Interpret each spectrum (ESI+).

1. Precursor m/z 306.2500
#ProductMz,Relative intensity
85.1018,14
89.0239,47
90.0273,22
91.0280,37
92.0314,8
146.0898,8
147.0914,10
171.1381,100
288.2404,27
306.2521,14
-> Neutral losses: H2O to 288.2404. Small ions: 89.0239 C3H5O3+, 85.1018 C6H13+. Formula: undetermined. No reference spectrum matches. Observed at 648 s.

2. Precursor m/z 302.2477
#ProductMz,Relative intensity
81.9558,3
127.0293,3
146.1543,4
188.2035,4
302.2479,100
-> Best ion formula, uncertain: C20H32NO+. Observed at 700 s.

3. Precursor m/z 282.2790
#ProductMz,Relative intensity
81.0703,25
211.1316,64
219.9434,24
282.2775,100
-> Best ion formula, uncertain: C18H36NO+. Observed at 675 s.

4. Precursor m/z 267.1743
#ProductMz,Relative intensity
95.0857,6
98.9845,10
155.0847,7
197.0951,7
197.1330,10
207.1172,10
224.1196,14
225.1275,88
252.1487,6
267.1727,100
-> Neutral losses: C3H6 to 225.1275. Small ions: 95.0857 C7H11+. Formula candidates: C19H23O+ (58% of fragment height). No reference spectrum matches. Observed at 643 s.

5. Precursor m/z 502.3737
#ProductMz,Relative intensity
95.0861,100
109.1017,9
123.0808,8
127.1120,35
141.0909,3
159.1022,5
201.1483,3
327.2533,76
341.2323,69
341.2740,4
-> Best ion formula, uncertain: C27H52NO7+. Observed at 680 s.

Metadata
Source given for the study: environmental samples
MS platform: Q Exactive
This injection: material: seawater dissolved organic matter; method: acidic mobile phase; setting: surface seawater, pier
Dataset: 2D-DOM I
Tags: DOM, Metabolomics, Non-targted Metabolomics
